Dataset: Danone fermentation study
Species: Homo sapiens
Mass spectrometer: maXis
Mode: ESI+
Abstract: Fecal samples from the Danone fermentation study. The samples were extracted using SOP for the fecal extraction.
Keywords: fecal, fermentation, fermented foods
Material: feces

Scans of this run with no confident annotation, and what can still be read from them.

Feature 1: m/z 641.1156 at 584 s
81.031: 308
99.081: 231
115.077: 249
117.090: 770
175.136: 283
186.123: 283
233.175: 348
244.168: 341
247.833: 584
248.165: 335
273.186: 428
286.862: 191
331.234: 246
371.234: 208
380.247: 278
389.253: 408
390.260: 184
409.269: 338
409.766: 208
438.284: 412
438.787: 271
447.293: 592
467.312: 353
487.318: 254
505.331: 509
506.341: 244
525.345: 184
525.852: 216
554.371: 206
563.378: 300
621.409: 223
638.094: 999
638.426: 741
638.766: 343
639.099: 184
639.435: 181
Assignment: Best ion formula, uncertain: C30H25O16+. This scan alone may not settle the call. Much of the strong signal is not assigned to this ion.

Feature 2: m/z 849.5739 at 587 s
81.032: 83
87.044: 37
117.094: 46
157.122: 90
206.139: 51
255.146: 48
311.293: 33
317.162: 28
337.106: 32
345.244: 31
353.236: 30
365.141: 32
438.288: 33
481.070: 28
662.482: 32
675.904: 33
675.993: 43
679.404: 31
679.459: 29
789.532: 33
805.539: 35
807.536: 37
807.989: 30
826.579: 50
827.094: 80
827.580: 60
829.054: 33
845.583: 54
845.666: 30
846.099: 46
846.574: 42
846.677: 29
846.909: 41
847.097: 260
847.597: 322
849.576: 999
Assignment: By mass alone: 157.122 C9H17O2+, 87.044 C4H7O2+.

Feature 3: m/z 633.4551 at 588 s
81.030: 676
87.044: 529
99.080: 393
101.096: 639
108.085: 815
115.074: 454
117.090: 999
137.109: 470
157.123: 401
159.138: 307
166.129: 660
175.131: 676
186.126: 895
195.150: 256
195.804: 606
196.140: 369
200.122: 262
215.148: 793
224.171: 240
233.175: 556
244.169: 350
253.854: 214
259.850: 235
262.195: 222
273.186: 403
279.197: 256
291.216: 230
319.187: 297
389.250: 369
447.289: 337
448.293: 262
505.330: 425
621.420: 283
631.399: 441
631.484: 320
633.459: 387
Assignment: By mass alone: 159.138 C9H19O2+, 87.044 C4H7O2+.

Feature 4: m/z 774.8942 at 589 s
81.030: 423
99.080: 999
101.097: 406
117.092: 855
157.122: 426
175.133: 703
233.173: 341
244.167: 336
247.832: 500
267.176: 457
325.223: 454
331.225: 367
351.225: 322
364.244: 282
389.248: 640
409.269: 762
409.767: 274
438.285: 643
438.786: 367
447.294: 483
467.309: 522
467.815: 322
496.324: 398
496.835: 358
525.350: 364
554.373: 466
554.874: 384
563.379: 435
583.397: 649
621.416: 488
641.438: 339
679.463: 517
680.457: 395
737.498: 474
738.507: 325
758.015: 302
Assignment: By mass alone: 157.122 C9H17O2+, 117.092 C6H13O2+, 101.097 C6H13O+.

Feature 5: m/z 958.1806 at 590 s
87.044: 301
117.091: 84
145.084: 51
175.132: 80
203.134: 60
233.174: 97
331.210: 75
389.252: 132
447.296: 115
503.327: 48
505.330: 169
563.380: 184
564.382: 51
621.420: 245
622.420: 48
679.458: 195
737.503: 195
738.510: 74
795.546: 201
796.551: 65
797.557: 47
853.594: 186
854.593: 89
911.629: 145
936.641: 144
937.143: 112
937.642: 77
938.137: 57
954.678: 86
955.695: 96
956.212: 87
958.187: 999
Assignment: By mass alone: 117.091 C6H13O2+, 87.044 C4H7O2+.

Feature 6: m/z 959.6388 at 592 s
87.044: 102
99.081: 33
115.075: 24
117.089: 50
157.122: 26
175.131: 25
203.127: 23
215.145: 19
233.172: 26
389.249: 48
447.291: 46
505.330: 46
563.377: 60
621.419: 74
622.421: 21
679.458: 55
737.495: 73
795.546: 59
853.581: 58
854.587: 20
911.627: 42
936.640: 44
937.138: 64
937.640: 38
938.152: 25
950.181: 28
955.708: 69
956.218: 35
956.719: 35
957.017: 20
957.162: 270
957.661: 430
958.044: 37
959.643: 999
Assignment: By mass alone: 115.075 C6H11O2+, 99.081 C6H11O+, 87.044 C4H7O2+.

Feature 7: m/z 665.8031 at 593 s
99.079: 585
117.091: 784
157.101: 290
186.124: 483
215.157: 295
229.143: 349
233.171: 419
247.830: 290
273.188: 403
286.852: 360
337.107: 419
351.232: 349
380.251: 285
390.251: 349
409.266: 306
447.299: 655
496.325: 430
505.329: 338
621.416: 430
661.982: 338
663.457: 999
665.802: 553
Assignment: Reads as inorganic or metal-containing ion. This scan alone may not settle the call. Confidence 0.78.

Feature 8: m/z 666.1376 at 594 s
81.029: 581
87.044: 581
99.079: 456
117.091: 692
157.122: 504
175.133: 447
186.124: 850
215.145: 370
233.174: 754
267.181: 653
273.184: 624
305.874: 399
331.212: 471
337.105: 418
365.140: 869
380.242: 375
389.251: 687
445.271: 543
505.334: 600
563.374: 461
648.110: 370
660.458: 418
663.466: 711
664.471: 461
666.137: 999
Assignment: Reads as inorganic or metal-containing ion. This scan alone may not settle the call. Confidence 0.76.
